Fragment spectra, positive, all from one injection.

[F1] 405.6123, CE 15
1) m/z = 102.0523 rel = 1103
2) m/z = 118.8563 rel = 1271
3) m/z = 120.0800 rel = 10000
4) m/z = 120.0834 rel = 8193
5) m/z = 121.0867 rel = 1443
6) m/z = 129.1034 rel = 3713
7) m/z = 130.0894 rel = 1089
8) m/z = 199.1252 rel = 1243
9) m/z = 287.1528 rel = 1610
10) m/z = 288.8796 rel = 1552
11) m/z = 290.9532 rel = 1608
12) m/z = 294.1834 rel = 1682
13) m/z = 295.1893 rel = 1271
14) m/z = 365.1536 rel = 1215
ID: Low-mass fragments fit 129.1034 C6H13N2O+. No formula scored well. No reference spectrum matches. The spectrum may be mixed. It comes off at 5.7 min.

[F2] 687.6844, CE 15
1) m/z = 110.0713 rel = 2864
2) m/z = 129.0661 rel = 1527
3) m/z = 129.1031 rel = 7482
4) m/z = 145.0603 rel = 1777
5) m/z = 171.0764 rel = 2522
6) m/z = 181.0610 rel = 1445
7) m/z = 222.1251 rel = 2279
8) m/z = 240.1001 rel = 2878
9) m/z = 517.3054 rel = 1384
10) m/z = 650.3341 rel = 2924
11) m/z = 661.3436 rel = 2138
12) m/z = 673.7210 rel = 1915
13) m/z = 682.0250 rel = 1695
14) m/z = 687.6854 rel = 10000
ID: Low-mass fragments fit 171.0764 C7H11N2O3+, 145.0603 C5H9N2O3+, 129.1031 C6H13N2O+, 129.0661 C5H9N2O2+. No formula scored well. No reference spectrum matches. The spectrum may be mixed. It comes off at 8.1 min.

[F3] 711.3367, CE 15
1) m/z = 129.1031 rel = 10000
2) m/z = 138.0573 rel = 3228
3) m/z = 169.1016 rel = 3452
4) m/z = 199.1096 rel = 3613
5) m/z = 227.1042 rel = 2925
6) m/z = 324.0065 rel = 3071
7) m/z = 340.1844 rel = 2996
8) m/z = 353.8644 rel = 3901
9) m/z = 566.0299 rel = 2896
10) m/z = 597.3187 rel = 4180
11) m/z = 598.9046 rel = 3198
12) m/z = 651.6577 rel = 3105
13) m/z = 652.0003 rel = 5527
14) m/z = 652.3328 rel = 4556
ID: Low-mass fragments fit 169.1016 C13H13+, 129.1031 C6H13N2O+. No formula scored well. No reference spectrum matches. The spectrum may be mixed. It comes off at 8.4 min.

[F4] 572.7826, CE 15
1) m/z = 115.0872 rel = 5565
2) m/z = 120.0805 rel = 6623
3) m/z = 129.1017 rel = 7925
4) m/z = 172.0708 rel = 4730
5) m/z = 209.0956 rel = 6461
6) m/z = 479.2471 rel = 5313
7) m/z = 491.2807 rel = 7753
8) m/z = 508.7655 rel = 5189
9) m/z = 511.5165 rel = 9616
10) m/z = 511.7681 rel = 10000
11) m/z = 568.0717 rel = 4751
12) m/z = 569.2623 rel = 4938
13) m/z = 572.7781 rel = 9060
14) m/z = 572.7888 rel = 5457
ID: Reads as multiply charged ion. This ion alone may not settle the call. The spectrum may be mixed. It comes off at 6.9 min.

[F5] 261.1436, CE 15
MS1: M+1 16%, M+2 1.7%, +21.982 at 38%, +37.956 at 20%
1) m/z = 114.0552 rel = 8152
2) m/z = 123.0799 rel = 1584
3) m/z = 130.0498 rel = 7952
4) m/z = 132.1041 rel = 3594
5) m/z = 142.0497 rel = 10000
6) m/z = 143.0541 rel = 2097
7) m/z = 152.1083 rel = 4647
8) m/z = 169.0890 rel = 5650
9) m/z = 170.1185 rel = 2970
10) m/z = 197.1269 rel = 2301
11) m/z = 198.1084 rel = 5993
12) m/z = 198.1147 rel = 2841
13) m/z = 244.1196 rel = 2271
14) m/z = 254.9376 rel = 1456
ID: Tentative composition C11H21N2O5+. Likely class: Carboxylic acids and derivatives. It comes off at 5.1 min.
Peaks:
  114.0552 C5H8NO2+
  123.0799 C8H11O+
  130.0498 C5H8NO3+
  142.0497 C6H8NO3+
  170.1185 C9H16NO2+
  244.1196 C11H18NO5+

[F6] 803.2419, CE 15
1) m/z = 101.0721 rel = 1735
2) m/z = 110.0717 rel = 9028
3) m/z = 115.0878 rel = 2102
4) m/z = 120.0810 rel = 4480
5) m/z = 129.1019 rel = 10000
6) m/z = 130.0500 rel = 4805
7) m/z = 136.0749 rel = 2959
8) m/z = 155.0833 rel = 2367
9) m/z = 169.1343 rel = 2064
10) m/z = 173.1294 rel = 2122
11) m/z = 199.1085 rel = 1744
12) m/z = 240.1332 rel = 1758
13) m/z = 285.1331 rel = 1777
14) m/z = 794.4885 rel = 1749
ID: Low-mass fragments fit 169.1343 C9H17N2O+, 130.0500 C5H8NO3+, 120.0810 C8H10N+. Possible markers: 120.0810 (phenylalanine immonium). No formula scored well. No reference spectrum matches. The spectrum may be mixed. It comes off at 9.9 min.

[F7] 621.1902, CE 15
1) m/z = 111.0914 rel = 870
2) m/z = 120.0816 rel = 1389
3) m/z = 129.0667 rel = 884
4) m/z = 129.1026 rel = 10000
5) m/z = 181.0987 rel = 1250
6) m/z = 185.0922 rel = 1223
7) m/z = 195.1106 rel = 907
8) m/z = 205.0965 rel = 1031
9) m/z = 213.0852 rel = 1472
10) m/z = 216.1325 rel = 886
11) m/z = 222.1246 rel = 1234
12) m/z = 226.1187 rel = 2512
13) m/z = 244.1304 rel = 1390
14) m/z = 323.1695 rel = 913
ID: Low-mass fragments fit 120.0816 C8H10N+, 111.0914 C6H11N2+. No formula scored well. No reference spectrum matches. The spectrum may be mixed. It comes off at 7.8 min.

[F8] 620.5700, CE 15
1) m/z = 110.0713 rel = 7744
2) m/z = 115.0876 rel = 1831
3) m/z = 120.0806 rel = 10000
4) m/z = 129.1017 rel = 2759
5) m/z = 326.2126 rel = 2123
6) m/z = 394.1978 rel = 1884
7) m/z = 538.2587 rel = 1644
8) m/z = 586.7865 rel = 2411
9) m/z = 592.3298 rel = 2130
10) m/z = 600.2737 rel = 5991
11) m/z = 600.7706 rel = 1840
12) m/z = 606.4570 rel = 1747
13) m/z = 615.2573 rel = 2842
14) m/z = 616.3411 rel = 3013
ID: Low-mass fragments fit 120.0806 C8H10N+, 115.0876 C5H11N2O+. Possible markers: 120.0806 (phenylalanine immonium). No formula scored well. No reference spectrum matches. The spectrum may be mixed. It comes off at 9.3 min.

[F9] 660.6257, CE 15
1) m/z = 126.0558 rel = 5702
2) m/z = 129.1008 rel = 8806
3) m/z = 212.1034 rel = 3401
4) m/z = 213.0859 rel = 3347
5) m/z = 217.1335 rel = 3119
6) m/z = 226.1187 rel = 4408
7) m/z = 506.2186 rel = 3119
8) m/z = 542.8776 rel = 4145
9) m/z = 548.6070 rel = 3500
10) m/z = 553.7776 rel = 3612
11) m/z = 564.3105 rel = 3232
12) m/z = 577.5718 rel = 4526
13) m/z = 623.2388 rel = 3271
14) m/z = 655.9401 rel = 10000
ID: Low-mass fragments fit 126.0558 C6H8NO2+. No formula scored well. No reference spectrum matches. The spectrum may be mixed. It comes off at 8.0 min.

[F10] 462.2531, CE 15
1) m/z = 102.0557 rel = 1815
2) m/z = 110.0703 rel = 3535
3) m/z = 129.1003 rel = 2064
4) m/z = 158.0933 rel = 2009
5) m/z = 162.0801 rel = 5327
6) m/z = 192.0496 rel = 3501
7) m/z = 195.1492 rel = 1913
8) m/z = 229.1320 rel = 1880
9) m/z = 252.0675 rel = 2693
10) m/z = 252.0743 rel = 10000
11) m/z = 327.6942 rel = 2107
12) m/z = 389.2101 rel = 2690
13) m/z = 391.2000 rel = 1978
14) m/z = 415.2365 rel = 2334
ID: Low-mass fragments fit 102.0557 C4H8NO2+. No formula scored well. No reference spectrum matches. The spectrum may be mixed. It comes off at 5.3 min.

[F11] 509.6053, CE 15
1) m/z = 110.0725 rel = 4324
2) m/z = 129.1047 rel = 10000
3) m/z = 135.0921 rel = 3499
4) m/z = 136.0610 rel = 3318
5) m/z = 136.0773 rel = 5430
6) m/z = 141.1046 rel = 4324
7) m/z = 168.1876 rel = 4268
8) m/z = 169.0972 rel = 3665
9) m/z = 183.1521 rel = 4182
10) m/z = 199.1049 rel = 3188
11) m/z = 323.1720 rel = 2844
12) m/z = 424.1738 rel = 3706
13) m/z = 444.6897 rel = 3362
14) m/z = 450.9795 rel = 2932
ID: Low-mass fragments fit 135.0921 C8H11N2+. No formula scored well. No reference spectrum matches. The spectrum may be mixed. It comes off at 6.1 min.

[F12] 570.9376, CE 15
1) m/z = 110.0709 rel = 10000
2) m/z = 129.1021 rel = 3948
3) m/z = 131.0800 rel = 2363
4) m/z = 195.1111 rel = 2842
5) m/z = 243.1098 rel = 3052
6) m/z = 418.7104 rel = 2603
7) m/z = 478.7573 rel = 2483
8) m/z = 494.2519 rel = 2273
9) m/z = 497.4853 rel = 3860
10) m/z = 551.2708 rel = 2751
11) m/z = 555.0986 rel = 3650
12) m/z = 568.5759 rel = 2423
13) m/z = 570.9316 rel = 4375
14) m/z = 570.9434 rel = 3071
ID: Low-mass fragments fit 110.0709 C5H8N3+. Possible markers: 110.0709 (histidine immonium). No formula scored well. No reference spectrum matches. The spectrum may be mixed. It comes off at 6.0 min.

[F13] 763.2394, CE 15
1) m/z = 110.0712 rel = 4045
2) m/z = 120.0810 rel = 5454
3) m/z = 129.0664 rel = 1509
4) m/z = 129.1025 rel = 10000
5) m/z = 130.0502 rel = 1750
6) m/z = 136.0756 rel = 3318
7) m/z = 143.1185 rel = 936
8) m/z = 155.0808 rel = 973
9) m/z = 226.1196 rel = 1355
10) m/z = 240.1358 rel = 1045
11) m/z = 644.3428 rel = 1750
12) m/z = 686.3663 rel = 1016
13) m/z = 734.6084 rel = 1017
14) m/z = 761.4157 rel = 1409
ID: Low-mass fragments fit 143.1185 C7H15N2O+, 130.0502 C5H8NO3+, 120.0810 C8H10N+, 110.0712 C5H8N3+. Possible markers: 120.0810 (phenylalanine immonium), 110.0712 (histidine immonium). No formula scored well. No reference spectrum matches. The spectrum may be mixed. It comes off at 10.0 min.

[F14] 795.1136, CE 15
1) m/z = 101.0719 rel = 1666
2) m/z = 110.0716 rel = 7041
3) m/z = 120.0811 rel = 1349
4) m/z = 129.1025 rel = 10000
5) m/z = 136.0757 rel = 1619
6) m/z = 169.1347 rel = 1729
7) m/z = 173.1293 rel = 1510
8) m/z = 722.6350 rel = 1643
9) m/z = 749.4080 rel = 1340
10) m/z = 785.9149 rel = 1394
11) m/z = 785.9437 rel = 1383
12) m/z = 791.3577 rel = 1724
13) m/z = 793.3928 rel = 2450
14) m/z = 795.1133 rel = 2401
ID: Low-mass fragments fit 169.1347 C9H17N2O+, 120.0811 C8H10N+, 101.0719 C4H9N2O+. No formula scored well. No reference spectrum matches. The spectrum may be mixed. It comes off at 9.7 min.

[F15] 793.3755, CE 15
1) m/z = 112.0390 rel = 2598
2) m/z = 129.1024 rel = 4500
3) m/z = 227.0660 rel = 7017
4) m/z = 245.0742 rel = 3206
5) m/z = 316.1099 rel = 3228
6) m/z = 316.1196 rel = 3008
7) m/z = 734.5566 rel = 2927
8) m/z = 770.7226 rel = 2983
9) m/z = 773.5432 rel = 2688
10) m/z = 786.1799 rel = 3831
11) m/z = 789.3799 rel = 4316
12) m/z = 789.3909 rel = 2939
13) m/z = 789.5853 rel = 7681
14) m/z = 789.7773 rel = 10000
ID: Low-mass fragments fit 112.0390 C5H6NO2+. No formula scored well. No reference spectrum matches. The spectrum may be mixed. It comes off at 8.1 min.

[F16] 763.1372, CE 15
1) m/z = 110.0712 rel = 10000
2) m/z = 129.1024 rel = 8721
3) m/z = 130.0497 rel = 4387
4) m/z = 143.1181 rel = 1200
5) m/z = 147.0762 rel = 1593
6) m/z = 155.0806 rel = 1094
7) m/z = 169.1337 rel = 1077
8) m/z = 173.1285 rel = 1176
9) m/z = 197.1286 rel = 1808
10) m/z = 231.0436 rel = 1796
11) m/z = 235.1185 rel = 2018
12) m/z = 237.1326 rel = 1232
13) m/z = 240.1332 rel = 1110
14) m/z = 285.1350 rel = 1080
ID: Low-mass fragments fit 147.0762 C5H11N2O3+, 130.0497 C5H8NO3+, 110.0712 C5H8N3+. Possible markers: 110.0712 (histidine immonium). No formula scored well. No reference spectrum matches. The spectrum may be mixed. It comes off at 9.7 min.

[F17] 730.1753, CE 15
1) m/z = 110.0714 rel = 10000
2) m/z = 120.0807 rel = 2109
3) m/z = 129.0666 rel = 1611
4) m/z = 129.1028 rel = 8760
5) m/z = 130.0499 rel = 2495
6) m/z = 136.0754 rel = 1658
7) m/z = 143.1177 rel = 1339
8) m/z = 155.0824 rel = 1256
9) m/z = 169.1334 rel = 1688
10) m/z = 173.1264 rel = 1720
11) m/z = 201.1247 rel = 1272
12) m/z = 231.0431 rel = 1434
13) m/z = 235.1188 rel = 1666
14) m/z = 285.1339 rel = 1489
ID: Low-mass fragments fit 130.0499 C5H8NO3+, 129.1028 C6H13N2O+, 120.0807 C8H10N+. Possible markers: 120.0807 (phenylalanine immonium). No formula scored well. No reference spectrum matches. The spectrum may be mixed. It comes off at 9.9 min.

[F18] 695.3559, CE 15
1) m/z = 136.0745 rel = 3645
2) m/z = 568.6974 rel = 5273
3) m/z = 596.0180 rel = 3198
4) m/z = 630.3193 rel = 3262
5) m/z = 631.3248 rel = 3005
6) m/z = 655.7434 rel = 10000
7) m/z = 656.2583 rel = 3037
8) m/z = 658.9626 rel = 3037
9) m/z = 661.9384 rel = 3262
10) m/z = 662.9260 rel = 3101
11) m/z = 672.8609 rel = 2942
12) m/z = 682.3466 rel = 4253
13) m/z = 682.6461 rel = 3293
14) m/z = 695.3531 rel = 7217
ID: No formula scored well. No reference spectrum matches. The spectrum may be mixed. It comes off at 8.1 min.

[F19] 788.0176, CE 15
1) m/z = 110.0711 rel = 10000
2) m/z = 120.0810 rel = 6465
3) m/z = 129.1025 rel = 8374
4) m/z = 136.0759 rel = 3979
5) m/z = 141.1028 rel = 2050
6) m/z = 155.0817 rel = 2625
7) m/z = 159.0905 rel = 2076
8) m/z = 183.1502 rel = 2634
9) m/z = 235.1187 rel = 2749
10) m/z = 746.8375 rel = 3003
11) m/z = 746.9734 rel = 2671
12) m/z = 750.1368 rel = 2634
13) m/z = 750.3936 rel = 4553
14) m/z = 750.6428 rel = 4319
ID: Low-mass fragments fit 141.1028 C7H13N2O+, 120.0810 C8H10N+, 110.0711 C5H8N3+. Possible markers: 120.0810 (phenylalanine immonium), 110.0711 (histidine immonium). No formula scored well. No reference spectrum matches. The spectrum may be mixed. It comes off at 10.1 min.

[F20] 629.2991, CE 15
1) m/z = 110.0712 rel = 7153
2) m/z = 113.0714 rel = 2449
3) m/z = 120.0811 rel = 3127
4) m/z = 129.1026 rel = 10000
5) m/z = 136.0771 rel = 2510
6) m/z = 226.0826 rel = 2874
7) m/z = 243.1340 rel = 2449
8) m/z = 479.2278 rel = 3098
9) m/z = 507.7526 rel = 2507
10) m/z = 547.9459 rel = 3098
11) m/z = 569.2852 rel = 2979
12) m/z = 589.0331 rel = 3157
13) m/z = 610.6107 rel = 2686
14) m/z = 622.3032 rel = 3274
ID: Low-mass fragments fit 129.1026 C6H13N2O+, 120.0811 C8H10N+, 113.0714 C5H9N2O+, 110.0712 C5H8N3+. Possible markers: 120.0811 (phenylalanine immonium), 110.0712 (histidine immonium). No formula scored well. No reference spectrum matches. The spectrum may be mixed. It comes off at 9.5 min.

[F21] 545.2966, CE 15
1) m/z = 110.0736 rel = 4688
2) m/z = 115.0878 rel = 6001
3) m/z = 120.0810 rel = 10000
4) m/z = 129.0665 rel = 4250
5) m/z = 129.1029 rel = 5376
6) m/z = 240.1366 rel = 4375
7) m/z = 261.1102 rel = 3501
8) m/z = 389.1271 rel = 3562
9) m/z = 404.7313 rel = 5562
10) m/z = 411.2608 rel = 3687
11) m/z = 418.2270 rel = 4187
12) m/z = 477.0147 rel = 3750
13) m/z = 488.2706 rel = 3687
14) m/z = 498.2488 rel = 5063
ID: Low-mass fragments fit 129.1029 C6H13N2O+, 120.0810 C8H10N+. Possible markers: 120.0810 (phenylalanine immonium). No formula scored well. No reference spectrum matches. The spectrum may be mixed. It comes off at 9.3 min.

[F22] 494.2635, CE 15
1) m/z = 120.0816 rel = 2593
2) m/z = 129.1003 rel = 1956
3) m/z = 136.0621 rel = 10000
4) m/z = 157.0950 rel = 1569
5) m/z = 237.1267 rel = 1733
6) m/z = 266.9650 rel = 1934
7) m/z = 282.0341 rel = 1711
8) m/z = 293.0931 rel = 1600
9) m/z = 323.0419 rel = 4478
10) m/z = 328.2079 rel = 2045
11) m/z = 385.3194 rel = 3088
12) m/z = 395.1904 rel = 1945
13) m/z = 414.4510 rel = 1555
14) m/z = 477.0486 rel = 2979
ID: Low-mass fragments fit 120.0816 C8H10N+. Possible markers: 120.0816 (phenylalanine immonium). No formula scored well. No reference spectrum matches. The spectrum may be mixed. It comes off at 6.3 min.

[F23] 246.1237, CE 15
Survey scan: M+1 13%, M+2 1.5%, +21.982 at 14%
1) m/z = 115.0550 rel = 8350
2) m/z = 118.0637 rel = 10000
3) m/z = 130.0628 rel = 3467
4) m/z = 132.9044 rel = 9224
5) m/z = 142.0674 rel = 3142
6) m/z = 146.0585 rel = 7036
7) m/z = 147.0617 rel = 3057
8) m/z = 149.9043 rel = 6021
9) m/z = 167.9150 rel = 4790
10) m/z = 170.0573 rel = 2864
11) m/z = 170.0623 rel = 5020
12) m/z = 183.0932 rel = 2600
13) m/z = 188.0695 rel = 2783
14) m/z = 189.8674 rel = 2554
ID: Low-mass fragments fit 115.0550 C9H7+. No formula scored well. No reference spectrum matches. It comes off at 5.6 min.

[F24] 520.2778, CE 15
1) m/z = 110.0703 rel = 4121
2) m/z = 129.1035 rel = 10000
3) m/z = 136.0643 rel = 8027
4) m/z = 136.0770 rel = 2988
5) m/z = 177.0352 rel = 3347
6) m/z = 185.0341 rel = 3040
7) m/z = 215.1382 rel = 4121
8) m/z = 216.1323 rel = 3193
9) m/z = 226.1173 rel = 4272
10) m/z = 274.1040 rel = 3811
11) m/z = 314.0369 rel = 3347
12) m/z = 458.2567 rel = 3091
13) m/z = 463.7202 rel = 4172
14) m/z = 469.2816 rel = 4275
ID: No formula scored well. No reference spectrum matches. The spectrum may be mixed. It comes off at 5.8 min.

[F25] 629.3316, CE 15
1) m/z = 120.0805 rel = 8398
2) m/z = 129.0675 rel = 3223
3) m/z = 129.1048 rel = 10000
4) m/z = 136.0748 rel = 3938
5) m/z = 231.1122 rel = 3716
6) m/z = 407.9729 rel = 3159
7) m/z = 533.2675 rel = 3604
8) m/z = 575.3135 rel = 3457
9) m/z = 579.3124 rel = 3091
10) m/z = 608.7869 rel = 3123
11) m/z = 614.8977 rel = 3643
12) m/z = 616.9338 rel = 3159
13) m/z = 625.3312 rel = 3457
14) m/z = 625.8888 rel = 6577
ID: Low-mass fragments fit 120.0805 C8H10N+. Possible markers: 120.0805 (phenylalanine immonium). No formula scored well. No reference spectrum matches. The spectrum may be mixed. It comes off at 8.9 min.

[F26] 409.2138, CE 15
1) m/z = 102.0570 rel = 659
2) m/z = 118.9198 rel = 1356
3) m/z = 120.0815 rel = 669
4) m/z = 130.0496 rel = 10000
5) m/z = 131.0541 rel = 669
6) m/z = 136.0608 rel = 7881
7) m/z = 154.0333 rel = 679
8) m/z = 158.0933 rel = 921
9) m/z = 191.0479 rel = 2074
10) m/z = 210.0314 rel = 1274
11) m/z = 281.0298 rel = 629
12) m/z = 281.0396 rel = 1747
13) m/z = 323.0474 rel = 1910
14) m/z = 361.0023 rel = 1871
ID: Low-mass fragments fit 130.0496 C5H8NO3+, 120.0815 C8H10N+. Candidate ion formulas, none certain: C21H33N2O4S+ (48% of fragment height). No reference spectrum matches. The spectrum may be mixed. It comes off at 6.0 min.

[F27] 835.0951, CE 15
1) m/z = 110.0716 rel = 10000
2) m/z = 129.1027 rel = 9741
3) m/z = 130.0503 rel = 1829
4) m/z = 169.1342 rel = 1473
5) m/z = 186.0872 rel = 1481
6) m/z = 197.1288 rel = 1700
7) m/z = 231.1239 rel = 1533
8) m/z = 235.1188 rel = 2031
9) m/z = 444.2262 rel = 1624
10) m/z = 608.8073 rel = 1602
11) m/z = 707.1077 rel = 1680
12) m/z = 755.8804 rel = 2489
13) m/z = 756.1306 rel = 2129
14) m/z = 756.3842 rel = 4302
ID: Low-mass fragments fit 169.1342 C9H17N2O+, 130.0503 C5H8NO3+, 129.1027 C6H13N2O+. No formula scored well. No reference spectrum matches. The spectrum may be mixed. It comes off at 9.8 min.

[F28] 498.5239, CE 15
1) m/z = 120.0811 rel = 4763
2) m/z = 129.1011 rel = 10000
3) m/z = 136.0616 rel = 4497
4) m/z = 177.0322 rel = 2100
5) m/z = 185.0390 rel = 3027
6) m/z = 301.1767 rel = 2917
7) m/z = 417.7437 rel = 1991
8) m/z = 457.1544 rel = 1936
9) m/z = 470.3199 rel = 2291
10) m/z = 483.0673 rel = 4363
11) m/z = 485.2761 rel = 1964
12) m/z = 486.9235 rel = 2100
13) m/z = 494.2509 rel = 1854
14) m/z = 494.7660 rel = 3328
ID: Low-mass fragments fit 120.0811 C8H10N+. Possible markers: 120.0811 (phenylalanine immonium). No formula scored well. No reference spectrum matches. The spectrum may be mixed. It comes off at 6.3 min.

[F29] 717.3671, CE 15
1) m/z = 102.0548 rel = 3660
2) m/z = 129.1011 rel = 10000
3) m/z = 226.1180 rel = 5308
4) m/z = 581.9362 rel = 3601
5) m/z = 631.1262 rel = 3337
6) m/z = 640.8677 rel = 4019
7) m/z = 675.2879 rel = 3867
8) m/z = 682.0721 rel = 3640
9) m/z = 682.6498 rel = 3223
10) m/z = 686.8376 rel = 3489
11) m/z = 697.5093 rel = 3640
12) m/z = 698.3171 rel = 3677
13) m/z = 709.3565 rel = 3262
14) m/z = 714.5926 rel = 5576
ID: Low-mass fragments fit 102.0548 C4H8NO2+. No formula scored well. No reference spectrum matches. The spectrum may be mixed. It comes off at 8.1 min.

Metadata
Mass spectrometer: Waters SYNAPT G2-S
